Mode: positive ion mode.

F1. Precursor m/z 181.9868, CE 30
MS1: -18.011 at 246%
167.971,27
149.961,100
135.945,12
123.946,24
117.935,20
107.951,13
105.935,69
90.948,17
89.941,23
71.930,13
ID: Likely inorganic or metal-containing ion. Eluted at 1460 s.

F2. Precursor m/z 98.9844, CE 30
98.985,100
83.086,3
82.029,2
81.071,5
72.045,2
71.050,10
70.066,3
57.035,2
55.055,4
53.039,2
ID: Unassigned. Eluted at 1453 s.

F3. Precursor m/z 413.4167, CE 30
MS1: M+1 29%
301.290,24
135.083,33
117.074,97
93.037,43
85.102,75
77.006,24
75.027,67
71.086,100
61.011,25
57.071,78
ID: Low-mass fragments fit 85.102 C6H13+, 71.086 C5H11+. Eluted at 1462 s.

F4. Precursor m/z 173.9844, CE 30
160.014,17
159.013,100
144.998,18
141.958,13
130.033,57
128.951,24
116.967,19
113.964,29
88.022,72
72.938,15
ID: Likely inorganic or metal-containing ion. A better scan would help confirm this. Eluted at 1469 s.

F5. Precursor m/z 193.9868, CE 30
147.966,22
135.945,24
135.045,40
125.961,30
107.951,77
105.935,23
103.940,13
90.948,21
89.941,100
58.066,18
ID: Likely inorganic or metal-containing ion. The spectrum may be mixed. Eluted at 1463 s.

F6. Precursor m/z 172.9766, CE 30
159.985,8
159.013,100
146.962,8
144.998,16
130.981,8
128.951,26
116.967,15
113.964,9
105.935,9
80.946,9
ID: Likely inorganic or metal-containing ion. Eluted at 1468 s.

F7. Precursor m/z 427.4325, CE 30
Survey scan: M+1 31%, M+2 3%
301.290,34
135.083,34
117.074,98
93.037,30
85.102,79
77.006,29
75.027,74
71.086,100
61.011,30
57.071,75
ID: Low-mass fragments fit 85.102 C6H13+, 71.086 C5H11+. Eluted at 1457 s.

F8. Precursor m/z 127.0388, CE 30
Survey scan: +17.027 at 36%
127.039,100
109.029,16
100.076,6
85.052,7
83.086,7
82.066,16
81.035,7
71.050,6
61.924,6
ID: Best ion formula, uncertain: C6H7O3+. Eluted at 1456 s.

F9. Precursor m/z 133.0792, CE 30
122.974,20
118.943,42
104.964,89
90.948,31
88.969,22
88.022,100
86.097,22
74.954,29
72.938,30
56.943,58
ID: Best ion formula, uncertain: C5H13N2S+. Much of the strong signal is not assigned to this ion. The spectrum may be mixed. Eluted at 1465 s.

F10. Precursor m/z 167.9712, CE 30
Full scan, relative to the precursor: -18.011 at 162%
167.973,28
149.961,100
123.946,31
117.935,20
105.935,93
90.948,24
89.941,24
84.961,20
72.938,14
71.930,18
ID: Likely inorganic or metal-containing ion. Eluted at 1456 s.

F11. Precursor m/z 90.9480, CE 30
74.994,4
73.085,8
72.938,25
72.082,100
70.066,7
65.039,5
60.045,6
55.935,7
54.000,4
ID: Losses from the precursor: H2O to 72.938. Eluted at 1452 s.

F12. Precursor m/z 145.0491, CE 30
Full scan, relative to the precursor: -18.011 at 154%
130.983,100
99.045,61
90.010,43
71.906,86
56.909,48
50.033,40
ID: Best ion formula, uncertain: C6H9O4+. Much of the strong signal is not assigned to this ion. Eluted at 1471 s.

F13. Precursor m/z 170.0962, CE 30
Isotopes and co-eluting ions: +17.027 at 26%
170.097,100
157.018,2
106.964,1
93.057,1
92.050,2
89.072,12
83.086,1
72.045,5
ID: Ion formula C12H12N+; adduct and structure open. Eluted at 1463 s.

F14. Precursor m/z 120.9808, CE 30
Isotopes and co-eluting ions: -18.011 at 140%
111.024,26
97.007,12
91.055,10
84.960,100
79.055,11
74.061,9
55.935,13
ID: Likely calcium adduct ion: CaC2H4NONa+. A better scan would help confirm this. Eluted at 1450 s.

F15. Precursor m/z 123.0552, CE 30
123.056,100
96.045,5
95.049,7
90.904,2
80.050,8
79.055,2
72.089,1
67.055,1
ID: Tentatively Nicotinamide, NC(=O)c1cccnc1 (C6H6N2O, [M+H]+). Eluted at 1455 s.
Chance of each structure for C6H6N2O [M+H]+: Nicotinamide, NC(=O)c1cccnc1 55%; Isonicotinamide, NC(=O)c1ccncc1 5%; other 40%

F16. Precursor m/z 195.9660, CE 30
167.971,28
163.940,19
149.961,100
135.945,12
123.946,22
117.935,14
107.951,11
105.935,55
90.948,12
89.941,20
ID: Likely inorganic or metal-containing ion. Eluted at 1465 s.

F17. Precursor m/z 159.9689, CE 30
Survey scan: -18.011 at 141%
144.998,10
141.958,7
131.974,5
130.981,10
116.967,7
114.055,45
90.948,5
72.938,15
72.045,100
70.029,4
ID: Likely inorganic or metal-containing ion. A better scan would help confirm this. Eluted at 1458 s.

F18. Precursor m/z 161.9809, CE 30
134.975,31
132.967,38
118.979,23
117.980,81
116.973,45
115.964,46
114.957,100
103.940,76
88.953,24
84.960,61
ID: Likely inorganic or metal-containing ion. Eluted at 1461 s.

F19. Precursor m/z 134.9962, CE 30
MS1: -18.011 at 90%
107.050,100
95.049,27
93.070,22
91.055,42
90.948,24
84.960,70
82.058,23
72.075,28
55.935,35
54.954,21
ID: No annotation. Eluted at 1471 s.

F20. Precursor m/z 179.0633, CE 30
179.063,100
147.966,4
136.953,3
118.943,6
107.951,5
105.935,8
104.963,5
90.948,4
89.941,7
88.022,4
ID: Likely inorganic or metal-containing ion. Eluted at 1467 s.

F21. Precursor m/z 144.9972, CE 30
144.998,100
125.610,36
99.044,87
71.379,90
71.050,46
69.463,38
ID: Likely inorganic or metal-containing ion. A better scan would help confirm this. Eluted at 1454 s.

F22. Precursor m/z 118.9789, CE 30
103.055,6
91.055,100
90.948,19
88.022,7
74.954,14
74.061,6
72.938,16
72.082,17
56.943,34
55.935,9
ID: Likely inorganic or metal-containing ion. Eluted at 1461 s.

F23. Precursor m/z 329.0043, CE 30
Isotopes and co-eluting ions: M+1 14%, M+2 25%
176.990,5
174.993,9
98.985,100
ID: Best ion formula, uncertain: C9H19Cl3O4P+. What was isolated is the M+2 isotope of that ion. Eluted at 1462 s.

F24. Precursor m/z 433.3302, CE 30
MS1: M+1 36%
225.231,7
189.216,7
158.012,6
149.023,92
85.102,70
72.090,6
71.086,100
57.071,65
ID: Likely formula C27H44O4 ([M+H]+, ion C27H45O4+). Class: Benzene and substituted derivatives. Eluted at 1466 s.
Chance of each structure for C27H44O4 [M+H]+: CC(C)CCCCCCCOC(=O)c1ccccc1C(=O)OCCCCCCC(C)C 14%; 2-O-decyl 1-O-nonyl benzene-1,2-dicarboxylate, CCCCCCCCCCOC(=O)c1ccccc1C(=O)OCCCCCCCCC 9%; other 77%

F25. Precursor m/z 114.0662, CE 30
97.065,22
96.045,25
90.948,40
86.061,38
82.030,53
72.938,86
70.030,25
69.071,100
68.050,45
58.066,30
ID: Best ion formula, uncertain: C4H8N3O+. This spectrum alone may not be enough to confirm it. Eluted at 1465 s.

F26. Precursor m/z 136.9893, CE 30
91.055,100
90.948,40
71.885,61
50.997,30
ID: Likely inorganic or metal-containing ion. A better scan would help confirm this. Eluted at 1458 s.

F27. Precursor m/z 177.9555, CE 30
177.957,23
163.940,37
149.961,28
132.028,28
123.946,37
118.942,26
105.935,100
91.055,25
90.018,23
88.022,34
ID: Likely inorganic or metal-containing ion. Eluted at 1461 s.

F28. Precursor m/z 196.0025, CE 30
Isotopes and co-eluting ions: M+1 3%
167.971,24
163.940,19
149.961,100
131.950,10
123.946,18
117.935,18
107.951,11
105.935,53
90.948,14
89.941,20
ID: Likely inorganic or metal-containing ion. Eluted at 1465 s.

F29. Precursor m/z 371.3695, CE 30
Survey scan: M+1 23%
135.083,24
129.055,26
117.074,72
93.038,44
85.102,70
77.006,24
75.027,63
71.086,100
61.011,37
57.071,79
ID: Low-mass fragments fit 129.055 C6H9O3+, 85.102 C6H13+, 71.086 C5H11+. Eluted at 1459 s.

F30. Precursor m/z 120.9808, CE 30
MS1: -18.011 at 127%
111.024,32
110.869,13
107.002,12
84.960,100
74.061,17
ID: Likely inorganic or metal-containing ion. A better scan would help confirm this. Eluted at 1471 s.

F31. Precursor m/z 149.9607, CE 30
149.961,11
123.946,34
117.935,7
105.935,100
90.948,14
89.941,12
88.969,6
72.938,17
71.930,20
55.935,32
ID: Likely inorganic or metal-containing ion. Eluted at 1471 s.

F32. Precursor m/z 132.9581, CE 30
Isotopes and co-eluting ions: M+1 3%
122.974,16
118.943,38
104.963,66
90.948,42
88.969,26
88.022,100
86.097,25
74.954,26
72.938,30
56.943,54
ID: Likely inorganic or metal-containing ion. Eluted at 1464 s.

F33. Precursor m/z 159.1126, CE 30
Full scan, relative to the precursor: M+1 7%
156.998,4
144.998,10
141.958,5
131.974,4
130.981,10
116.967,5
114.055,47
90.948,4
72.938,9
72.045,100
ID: Tentatively N,N-dimethylmorpholine-4-carboxamide, CN(C)C(=O)N1CCOCC1 or a related isomer (C7H14N2O2, [M+H]+). Eluted at 1464 s.
Chance of each structure for C7H14N2O2 [M+H]+: N,N-dimethylmorpholine-4-carboxamide, CN(C)C(=O)N1CCOCC1 48%; other 52%

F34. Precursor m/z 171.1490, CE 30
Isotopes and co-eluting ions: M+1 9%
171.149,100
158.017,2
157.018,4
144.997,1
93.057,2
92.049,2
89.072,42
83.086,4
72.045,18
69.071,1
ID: Tentatively 3-Cyclohexyl-1,1-dimethylurea, CN(C)C(=O)NC1CCCCC1 (C9H18N2O, [M+H]+). Eluted at 1463 s.
Chance of each structure for C9H18N2O [M+H]+: 3-Cyclohexyl-1,1-dimethylurea, CN(C)C(=O)NC1CCCCC1 65%; other 35%

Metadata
Organism: Homo sapiens
Acquired on: Agilent 6545 QTOF
This injection: strain: MDA-MB-231; extract: 80% methanol; genotype: KDM2B knockdown (shKDM2B); material: breast cancer cells; chromatography: Reversed phase; Agilent InfityLab Poroshell 120 SB-C18 (100 x 2.1mm, 2.7um)
Title: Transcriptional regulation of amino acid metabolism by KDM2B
